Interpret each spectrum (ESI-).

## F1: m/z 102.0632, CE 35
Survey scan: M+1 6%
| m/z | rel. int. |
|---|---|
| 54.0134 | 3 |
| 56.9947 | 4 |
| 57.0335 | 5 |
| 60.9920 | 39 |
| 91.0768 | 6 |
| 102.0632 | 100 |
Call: Not annotated. RT = 1089 s

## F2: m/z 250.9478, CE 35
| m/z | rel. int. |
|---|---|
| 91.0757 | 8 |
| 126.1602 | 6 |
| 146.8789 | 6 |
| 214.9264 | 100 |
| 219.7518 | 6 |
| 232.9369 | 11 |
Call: Formula candidates: C8H9BrClO2- (score 0.77, explains 57%). Top candidate: [M-H]- of C8H10BrClO2. If C8H9BrClO2-: peaks explained: 232.9369 C8H7BrClO-, 214.9264 C8H5BrCl-. Mass differences fit H2O to 232.9369, 2 H2O to 214.9264. RT = 1084 s

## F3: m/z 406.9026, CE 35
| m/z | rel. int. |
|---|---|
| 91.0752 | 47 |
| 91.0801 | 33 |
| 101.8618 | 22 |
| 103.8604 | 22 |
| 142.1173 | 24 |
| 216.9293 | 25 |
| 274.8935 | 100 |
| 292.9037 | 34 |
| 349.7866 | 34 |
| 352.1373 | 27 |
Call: Reads as inorganic or metal-containing ion. Estimated probability 0.65. RT = 1097 s

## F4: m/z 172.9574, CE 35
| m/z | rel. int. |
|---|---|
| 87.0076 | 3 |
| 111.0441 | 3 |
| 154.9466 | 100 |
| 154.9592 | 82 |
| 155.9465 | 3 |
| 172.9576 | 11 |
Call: Reads as inorganic or metal-containing ion. Estimated probability 0.80. The spectrum may be mixed. RT = 1087 s

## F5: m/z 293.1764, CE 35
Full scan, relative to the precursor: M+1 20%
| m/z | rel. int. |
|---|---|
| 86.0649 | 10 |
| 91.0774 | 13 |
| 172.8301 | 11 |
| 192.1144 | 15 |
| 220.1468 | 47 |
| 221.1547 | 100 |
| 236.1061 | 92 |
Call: Assigned ions: 221.1547 C14H21O2-, 91.0774 C4H11O2-. Tentatively CC(C)(C)C1=CC(O)(CCC(=O)O)C=C(C(C)(C)C)C1=O or a related isomer (C17H26O4, [M-H]-). Estimated probability 0.51. RT = 1092 s.
Chance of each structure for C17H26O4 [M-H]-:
CC(C)(C)C1=CC(O)(CCC(=O)O)C=C(C(C)(C)C)C1=O: 34%
2-(3,5-ditert-butyl-4-hydroxyphenoxy)propanoic acid, CC(Oc1cc(C(C)(C)C)c(O)c(C(C)(C)C)c1)C(=O)O: 10%
something else: 56%

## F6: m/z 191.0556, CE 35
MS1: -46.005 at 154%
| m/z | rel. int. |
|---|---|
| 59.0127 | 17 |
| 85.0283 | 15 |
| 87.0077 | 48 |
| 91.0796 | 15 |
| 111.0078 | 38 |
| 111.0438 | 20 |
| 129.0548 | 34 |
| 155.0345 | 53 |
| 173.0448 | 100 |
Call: Assigned ions: 173.0448 C7H9O5-, 155.0345 C7H7O4-, 111.0078 C5H3O3-, 87.0077 C3H3O3-. Ion formula probably C7H11O6-. Estimated probability 0.72. RT = 1101 s

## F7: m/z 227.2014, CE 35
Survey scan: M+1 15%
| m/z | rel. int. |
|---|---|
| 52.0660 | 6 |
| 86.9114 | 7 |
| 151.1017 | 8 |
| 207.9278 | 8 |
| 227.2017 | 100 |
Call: Ion formula probably C14H27O2-. RT = 1099 s

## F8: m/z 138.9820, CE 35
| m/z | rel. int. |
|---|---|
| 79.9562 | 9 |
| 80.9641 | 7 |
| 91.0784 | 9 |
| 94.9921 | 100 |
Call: Likely formula CH4N2O4S ([M-H]-, ion CH3N2O4S-). Estimated probability 0.85. RT = 1094 s.
Chance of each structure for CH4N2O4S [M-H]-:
sulfamoylcarbamic acid, NS(=O)(=O)NC(=O)O (in silico): 14%
something else: 86%

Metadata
Sample origin: Mus musculus
MS platform: Thermo Q Exactive Orbitrap
Preparation in this study: Cells rinsed in ice-cold ammonium acetate, extracted with 80% methanol, dried, resuspended in water/acetonitrile; ZIC-pHILIC HILIC column, Q-Exactive, polarity switching, MS1 resolution 70,000.
Material: primary NK cells from spleen
Treatment: IL-2 and IL-15 stimulation
Study: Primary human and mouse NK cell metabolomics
